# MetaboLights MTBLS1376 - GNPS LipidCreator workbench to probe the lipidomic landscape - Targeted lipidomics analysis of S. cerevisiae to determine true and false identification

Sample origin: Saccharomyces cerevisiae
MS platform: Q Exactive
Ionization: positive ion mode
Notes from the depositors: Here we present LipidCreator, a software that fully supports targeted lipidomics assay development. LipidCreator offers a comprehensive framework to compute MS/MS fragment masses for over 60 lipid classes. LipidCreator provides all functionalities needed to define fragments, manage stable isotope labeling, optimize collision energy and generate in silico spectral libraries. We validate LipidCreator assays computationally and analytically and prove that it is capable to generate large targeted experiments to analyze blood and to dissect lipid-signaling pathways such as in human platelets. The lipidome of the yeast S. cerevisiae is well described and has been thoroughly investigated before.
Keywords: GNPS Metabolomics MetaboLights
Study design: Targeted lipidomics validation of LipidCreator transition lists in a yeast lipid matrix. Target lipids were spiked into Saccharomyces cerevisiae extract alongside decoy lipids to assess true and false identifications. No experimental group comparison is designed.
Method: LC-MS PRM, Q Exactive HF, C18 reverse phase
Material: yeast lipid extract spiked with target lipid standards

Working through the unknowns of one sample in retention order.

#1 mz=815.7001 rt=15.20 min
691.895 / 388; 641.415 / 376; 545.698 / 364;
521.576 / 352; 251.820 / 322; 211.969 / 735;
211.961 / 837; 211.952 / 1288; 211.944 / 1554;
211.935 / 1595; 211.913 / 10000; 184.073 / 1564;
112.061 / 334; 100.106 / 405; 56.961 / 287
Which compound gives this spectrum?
Composition C47H96N2O6P+; not identified further. This scan alone may not settle the call. Much of the strong signal is not assigned to this ion.

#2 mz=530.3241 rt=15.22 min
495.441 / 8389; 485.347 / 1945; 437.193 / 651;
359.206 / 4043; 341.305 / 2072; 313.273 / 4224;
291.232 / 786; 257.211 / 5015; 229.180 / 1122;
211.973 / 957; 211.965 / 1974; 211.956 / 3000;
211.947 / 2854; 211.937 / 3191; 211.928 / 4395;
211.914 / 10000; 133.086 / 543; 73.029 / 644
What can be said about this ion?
Small ions: 133.086 C6H13O3+, 73.029 C3H5O2+.

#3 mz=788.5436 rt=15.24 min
211.963 / 295; 211.954 / 489; 211.945 / 512;
211.936 / 481; 211.926 / 349; 211.912 / 2131;
186.077 / 823; 185.077 / 2057; 184.073 / 10000 = C5H15NO4P+
Which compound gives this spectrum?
C42H79NO10P+; most likely C42H78NO10P as [M+H]+. No structure assigned. Likely class: Glycerophospholipids. Confidence 0.80.

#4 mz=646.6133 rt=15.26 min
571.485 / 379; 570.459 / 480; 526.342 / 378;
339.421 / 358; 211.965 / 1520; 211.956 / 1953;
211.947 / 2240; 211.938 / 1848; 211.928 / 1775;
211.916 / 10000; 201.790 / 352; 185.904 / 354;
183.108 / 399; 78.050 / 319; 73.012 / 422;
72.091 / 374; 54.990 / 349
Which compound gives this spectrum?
Reads as inorganic or metal-containing ion. Confidence 0.80.

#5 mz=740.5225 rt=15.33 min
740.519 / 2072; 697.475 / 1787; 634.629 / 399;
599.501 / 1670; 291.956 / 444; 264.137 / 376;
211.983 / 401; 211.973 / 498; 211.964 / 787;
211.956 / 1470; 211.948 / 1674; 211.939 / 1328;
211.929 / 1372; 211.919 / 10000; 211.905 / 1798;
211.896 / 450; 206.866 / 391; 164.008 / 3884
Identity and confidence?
Best ion formula, uncertain: C41H75NO8P+. This scan alone may not settle the call. Much of the strong signal is not assigned to this ion.

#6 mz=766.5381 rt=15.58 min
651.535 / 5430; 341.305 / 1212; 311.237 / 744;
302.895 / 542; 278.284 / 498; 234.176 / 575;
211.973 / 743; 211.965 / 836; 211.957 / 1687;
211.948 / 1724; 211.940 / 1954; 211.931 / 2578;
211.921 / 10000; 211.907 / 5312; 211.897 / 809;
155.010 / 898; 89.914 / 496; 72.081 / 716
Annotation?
Best ion formula, uncertain: C43H77NO8P+. Much of the strong signal is not assigned to this ion.

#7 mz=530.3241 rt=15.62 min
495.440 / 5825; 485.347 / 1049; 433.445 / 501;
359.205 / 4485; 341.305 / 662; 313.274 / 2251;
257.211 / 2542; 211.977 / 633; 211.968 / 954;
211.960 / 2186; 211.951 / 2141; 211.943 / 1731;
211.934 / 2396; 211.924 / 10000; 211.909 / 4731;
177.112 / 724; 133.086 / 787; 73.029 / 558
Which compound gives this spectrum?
Small ions: 133.086 C6H13O3+, 73.029 C3H5O2+.

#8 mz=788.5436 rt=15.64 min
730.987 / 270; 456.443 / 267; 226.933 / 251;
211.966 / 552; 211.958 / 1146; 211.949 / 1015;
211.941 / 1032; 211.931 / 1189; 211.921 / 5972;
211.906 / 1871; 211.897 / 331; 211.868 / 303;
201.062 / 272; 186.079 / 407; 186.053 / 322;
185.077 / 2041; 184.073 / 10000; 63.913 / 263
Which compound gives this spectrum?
Composition C42H79NO10P+; not identified further. This scan alone may not settle the call. Much of the strong signal is not assigned to this ion.

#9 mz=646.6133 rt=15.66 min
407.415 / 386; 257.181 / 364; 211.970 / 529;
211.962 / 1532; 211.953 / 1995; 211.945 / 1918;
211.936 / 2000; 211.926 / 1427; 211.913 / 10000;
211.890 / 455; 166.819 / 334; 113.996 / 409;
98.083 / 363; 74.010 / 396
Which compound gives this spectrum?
Reads as inorganic or metal-containing ion. This scan alone may not settle the call. Confidence 0.78.

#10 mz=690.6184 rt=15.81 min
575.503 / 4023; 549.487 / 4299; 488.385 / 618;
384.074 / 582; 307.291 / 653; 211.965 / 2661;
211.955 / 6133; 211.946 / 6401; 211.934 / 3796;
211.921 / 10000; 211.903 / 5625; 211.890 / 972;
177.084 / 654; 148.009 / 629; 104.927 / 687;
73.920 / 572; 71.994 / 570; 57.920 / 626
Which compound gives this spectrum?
Reads as inorganic or metal-containing ion. Confidence 0.80.

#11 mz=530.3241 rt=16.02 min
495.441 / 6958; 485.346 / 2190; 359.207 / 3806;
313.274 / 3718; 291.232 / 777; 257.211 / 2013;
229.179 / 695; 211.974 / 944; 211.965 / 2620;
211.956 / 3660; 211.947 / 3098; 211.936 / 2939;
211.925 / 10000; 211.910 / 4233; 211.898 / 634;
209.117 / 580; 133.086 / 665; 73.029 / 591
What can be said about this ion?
Small ions: 133.086 C6H13O3+, 73.029 C3H5O2+.

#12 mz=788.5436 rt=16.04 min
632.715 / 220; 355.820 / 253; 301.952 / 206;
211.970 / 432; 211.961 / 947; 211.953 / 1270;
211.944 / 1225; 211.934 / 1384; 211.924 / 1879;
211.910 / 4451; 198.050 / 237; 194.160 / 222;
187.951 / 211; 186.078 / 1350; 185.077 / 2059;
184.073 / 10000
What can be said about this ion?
Best ion formula, uncertain: C42H79NO10P+.

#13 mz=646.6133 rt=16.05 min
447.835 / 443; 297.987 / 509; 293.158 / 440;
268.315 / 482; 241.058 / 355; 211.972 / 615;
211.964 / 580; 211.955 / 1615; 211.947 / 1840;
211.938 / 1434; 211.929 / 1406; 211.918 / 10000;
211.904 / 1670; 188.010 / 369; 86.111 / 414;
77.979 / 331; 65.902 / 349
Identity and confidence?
Reads as inorganic or metal-containing ion. This scan alone may not settle the call. Confidence 0.78.

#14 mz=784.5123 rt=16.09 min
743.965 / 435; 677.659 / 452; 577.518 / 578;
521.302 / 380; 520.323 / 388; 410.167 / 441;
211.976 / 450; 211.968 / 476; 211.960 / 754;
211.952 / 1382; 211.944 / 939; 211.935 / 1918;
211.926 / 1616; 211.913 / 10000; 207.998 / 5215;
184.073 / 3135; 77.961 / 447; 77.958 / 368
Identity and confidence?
Best ion formula, uncertain: C42H75NO10P+. Much of the strong signal is not assigned to this ion.

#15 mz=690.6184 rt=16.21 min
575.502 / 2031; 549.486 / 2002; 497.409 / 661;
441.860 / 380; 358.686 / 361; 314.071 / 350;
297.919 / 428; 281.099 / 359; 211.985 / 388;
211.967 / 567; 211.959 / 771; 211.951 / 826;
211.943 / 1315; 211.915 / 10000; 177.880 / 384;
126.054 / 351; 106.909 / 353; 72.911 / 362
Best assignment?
Reads as inorganic or metal-containing ion. Confidence 0.65.

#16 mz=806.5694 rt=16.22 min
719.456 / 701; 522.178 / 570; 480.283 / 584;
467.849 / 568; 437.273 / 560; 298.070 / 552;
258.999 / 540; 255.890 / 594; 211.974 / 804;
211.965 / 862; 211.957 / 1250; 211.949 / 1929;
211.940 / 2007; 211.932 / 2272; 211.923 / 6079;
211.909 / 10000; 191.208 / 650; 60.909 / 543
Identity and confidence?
Best ion formula, uncertain: C46H81NO8P+. This spectrum alone may not be enough to confirm it. Much of the strong signal is not assigned to this ion.

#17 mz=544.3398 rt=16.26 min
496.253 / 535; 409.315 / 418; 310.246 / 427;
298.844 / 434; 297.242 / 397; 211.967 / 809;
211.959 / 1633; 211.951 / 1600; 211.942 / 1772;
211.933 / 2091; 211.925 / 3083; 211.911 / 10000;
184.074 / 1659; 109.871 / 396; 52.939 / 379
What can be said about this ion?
Best ion formula, uncertain: C28H51NO7P+. This scan alone may not settle the call. Much of the strong signal is not assigned to this ion.

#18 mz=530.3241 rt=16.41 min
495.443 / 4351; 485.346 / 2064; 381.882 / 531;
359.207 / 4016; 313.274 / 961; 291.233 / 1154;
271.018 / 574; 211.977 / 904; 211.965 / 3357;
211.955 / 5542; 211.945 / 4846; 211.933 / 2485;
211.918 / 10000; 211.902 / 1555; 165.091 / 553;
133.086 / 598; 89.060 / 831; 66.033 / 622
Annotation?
Small ions: 165.091 C10H13O2+, 133.086 C6H13O3+, 89.060 C4H9O2+.

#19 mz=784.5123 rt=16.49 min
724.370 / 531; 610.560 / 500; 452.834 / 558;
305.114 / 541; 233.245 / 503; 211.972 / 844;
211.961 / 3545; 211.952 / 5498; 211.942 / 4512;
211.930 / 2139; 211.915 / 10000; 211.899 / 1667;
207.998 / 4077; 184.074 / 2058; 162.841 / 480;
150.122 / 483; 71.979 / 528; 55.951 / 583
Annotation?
Best ion formula, uncertain: C42H75NO10P+. This spectrum alone may not be enough to confirm it. Much of the strong signal is not assigned to this ion.

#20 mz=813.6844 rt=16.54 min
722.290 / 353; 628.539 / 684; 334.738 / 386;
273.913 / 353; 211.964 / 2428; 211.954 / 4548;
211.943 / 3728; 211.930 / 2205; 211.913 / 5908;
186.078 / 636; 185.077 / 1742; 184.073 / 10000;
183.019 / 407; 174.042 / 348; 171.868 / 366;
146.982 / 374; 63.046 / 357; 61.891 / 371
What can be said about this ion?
Likely the lipid SM 42:2;O2 (C47H93N2O6P, [M+H]+). Much of the strong signal is not assigned to this ion.

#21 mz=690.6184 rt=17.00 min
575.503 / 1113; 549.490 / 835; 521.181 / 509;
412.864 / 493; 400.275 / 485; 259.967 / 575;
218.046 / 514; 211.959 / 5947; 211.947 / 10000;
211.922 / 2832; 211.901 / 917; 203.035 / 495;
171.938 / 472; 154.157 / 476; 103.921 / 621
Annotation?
Reads as inorganic or metal-containing ion. Confidence 0.80.

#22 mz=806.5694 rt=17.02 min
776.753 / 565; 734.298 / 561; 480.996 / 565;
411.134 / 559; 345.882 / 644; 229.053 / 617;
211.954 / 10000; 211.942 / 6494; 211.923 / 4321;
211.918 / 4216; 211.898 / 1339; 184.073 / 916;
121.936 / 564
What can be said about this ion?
Best ion formula, uncertain: C46H81NO8P+. Much of the strong signal is not assigned to this ion.

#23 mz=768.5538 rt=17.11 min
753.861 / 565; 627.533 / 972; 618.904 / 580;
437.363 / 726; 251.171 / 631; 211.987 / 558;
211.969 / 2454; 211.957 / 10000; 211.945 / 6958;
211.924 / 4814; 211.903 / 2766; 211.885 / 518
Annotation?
Best ion formula, uncertain: C43H79NO8P+. Much of the strong signal is not assigned to this ion.

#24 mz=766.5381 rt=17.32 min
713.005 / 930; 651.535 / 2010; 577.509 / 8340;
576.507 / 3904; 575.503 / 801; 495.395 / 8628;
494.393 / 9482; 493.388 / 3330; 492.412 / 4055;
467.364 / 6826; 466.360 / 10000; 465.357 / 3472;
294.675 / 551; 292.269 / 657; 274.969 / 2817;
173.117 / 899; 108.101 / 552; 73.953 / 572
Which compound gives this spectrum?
Best ion formula, uncertain: C43H77NO8P+.

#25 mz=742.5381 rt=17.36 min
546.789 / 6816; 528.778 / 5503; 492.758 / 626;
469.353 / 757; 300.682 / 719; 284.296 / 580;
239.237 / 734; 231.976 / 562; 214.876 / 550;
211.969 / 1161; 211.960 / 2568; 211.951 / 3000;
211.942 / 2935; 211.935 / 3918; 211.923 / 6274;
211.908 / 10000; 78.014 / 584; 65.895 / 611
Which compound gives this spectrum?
Best ion formula, uncertain: C41H77NO8P+. This scan alone may not settle the call. Much of the strong signal is not assigned to this ion.
